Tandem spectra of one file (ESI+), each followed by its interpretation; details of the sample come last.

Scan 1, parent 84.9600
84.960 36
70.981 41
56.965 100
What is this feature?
Likely calcium adduct ion: CaCHO2+. Eluted at 1795 s.

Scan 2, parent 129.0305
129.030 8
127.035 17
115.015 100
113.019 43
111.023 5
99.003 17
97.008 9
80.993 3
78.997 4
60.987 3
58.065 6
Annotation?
Likely magnesium adduct ion: MgC6H5N2+. Eluted at 1796 s.

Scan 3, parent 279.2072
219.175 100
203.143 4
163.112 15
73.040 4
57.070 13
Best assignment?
Ion C16H27N2O2+, likely [M+H]+ of C16H26N2O2; structure open. Class: Benzene and substituted derivatives. Eluted at 1798 s.
Annotated peaks: m/z 57.070 C4H9+; m/z 163.112 C11H15O+; m/z 219.175 C15H23O+ (CH4N2O lost)
Candidates for C16H26N2O2 [M+H]+, with the chance of each: CN(Cc1cc(C(C)(C)C)c(O)c(C(C)(C)C)c1)N=O (in silico), p=0.14; (3,5-ditert-butyl-4-hydroxyphenyl)methylurea, CC(C)(C)c1cc(CNC(N)=O)cc(C(C)(C)C)c1O, p=0.11; none of these, p=0.75

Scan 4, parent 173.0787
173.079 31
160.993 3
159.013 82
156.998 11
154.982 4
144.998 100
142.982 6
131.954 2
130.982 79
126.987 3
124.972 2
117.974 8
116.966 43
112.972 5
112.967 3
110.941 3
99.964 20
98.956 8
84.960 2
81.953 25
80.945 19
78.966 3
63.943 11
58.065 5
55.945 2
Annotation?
Ion formula probably C6H14NaO4+. Much of the strong signal is not assigned to this ion. Eluted at 1800 s.

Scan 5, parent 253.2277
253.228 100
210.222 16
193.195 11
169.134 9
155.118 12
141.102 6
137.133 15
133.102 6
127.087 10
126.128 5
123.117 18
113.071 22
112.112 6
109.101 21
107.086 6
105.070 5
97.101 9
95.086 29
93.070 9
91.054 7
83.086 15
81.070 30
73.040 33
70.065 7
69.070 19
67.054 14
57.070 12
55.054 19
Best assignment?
Ion formula probably C15H29N2O+. This scan alone may not settle the call. Eluted at 1801 s.
Annotated peaks: m/z 55.054 C4H7+; m/z 57.070 C4H9+; m/z 67.054 C5H7+; m/z 69.070 C5H9+; m/z 70.065 C4H8N+; m/z 73.040 C2H5N2O+; m/z 81.070 C6H9+; m/z 83.086 C6H11+; m/z 91.054 C7H7+; m/z 93.070 C7H9+; m/z 95.086 C7H11+; m/z 97.101 C7H13+; m/z 105.070 C8H9+; m/z 107.086 C8H11+; m/z 109.101 C8H13+; m/z 112.112 C7H14N+; m/z 113.071 C5H9N2O+; m/z 123.117 C9H15+; m/z 126.128 C8H16N+; m/z 127.087 C6H11N2O+; m/z 133.102 C10H13+; m/z 137.133 C10H17+; m/z 141.102 C7H13N2O+; m/z 155.118 C8H15N2O+ (C7H14 lost); m/z 169.134 C9H17N2O+ (C6H12 lost); m/z 193.195 C14H25+ (CH4N2O lost); m/z 210.222 C14H28N+ (HNCO lost); m/z 253.228 precursor

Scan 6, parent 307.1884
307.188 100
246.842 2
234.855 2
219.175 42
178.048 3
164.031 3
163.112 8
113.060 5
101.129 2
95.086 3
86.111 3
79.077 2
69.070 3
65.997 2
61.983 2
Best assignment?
No annotation. Eluted at 1801 s.

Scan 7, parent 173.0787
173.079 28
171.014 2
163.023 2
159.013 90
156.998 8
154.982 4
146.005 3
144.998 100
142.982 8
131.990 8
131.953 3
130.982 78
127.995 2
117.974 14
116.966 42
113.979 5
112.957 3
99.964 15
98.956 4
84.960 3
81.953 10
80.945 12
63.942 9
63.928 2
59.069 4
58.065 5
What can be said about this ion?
Ion formula probably C6H14NaO4+. Much of the strong signal is not assigned to this ion. Eluted at 1802 s.

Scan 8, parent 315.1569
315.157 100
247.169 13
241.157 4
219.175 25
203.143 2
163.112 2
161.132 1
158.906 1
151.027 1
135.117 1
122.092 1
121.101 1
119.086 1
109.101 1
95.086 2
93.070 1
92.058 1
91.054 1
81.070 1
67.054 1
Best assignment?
Ion C17H24NaO4+, likely [M+Na]+ of C17H24O4; structure open. This scan alone may not settle the call. Eluted at 1802 s.
Annotated peaks: m/z 81.070 C6H9+; m/z 93.070 C7H9+; m/z 95.086 C7H11+; m/z 135.117 C10H15+; m/z 163.112 C11H15O+; m/z 203.143 C14H19O+; m/z 219.175 C15H23O+ (C2HNaO3 lost); m/z 241.157 C15H22NaO+ (C2H2O3 lost); m/z 247.169 C16H23O2+ (CHNaO2 lost); m/z 315.157 precursor

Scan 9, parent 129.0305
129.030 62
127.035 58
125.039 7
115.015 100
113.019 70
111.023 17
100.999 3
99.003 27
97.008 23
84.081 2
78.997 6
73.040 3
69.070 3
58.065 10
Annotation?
Likely magnesium adduct ion: MgC6H5N2+. Eluted at 1803 s.

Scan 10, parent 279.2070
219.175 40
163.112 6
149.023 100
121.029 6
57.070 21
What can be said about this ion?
Ion C16H27N2O2+, likely [M+H]+ of C16H26N2O2; structure open. Much of the strong signal is not assigned to this ion. Eluted at 1804 s.

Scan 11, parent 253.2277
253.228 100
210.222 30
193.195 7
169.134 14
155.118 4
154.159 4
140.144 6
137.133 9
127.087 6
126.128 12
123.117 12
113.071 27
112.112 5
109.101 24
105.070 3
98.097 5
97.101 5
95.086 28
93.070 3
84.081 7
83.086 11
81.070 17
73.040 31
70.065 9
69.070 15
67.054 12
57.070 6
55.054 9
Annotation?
Ion formula probably C15H29N2O+. This scan alone may not settle the call. Eluted at 1804 s.
Annotated peaks: m/z 55.054 C4H7+; m/z 57.070 C4H9+; m/z 67.054 C5H7+; m/z 69.070 C5H9+; m/z 70.065 C4H8N+; m/z 73.040 C2H5N2O+; m/z 81.070 C6H9+; m/z 83.086 C6H11+; m/z 84.081 C5H10N+; m/z 93.070 C7H9+; m/z 95.086 C7H11+; m/z 97.101 C7H13+; m/z 98.097 C6H12N+; m/z 105.070 C8H9+; m/z 109.101 C8H13+; m/z 112.112 C7H14N+; m/z 113.071 C5H9N2O+; m/z 123.117 C9H15+; m/z 126.128 C8H16N+; m/z 127.087 C6H11N2O+; m/z 137.133 C10H17+; m/z 140.144 C9H18N+; m/z 154.159 C10H20N+ (C5H9NO lost); m/z 155.118 C8H15N2O+ (C7H14 lost); m/z 169.134 C9H17N2O+ (C6H12 lost); m/z 193.195 C14H25+ (CH4N2O lost); m/z 210.222 C14H28N+ (HNCO lost); m/z 253.228 precursor

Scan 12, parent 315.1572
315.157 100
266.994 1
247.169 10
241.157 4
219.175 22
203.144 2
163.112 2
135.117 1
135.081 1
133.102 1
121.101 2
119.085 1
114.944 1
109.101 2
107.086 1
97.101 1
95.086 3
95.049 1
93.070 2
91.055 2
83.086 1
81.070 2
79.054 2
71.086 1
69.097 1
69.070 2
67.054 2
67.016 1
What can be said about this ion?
Ion C17H24NaO4+, likely [M+Na]+ of C17H24O4; structure open. Eluted at 1805 s.
Annotated peaks: m/z 67.054 C5H7+; m/z 69.070 C5H9+; m/z 71.086 C5H11+; m/z 79.054 C6H7+; m/z 81.070 C6H9+; m/z 83.086 C6H11+; m/z 91.055 C7H7+; m/z 93.070 C7H9+; m/z 95.049 C6H7O+; m/z 95.086 C7H11+; m/z 97.101 C7H13+; m/z 107.086 C8H11+; m/z 109.101 C8H13+; m/z 119.085 C9H11+; m/z 121.101 C9H13+; m/z 135.081 C9H11O+; m/z 135.117 C10H15+; m/z 163.112 C11H15O+; m/z 203.144 C14H19O+; m/z 219.175 C15H23O+ (C2HNaO3 lost); m/z 241.157 C15H22NaO+ (C2H2O3 lost); m/z 247.169 C16H23O2+ (CHNaO2 lost); m/z 315.157 precursor

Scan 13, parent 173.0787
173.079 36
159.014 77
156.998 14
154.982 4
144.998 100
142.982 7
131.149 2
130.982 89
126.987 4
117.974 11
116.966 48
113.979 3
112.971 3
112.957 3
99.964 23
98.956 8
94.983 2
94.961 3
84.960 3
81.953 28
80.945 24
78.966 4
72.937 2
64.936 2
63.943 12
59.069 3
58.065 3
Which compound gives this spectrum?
Ion formula probably C6H14NaO4+. Much of the strong signal is not assigned to this ion. Eluted at 1805 s.

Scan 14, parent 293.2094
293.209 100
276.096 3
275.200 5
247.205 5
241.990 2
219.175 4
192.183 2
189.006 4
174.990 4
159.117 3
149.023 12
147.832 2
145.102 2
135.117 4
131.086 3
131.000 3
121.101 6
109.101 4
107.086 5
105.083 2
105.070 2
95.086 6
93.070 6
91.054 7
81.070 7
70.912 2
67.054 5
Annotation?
Ion formula probably C16H30NaO3+. This scan alone may not settle the call. Eluted at 1806 s.
Annotated peaks: m/z 67.054 C5H7+; m/z 81.070 C6H9+; m/z 91.054 C7H7+; m/z 93.070 C7H9+; m/z 95.086 C7H11+; m/z 105.070 C8H9+; m/z 107.086 C8H11+; m/z 109.101 C8H13+; m/z 121.101 C9H13+; m/z 131.086 C10H11+; m/z 135.117 C10H15+; m/z 145.102 C11H13+; m/z 159.117 C12H15+; m/z 219.175 C15H23O+ (CH7NaO2 lost); m/z 293.209 precursor

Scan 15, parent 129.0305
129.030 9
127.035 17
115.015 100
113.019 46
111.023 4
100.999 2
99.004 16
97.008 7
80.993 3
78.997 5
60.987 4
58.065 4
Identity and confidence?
Likely magnesium adduct ion: MgC6H5N2+. Eluted at 1806 s.

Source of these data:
Sample origin: Mus musculus
Instrument: Orbitrap ID-X
Preparation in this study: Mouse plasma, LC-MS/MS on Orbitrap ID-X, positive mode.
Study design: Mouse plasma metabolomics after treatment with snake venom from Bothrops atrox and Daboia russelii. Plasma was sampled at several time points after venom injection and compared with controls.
Treatment: Bothrops atrox venom
Time: 1 h
Method: positive mode, Orbitrap ID-X
Material: plasma
Data set: Snake Metabolomics bothrops Daboia
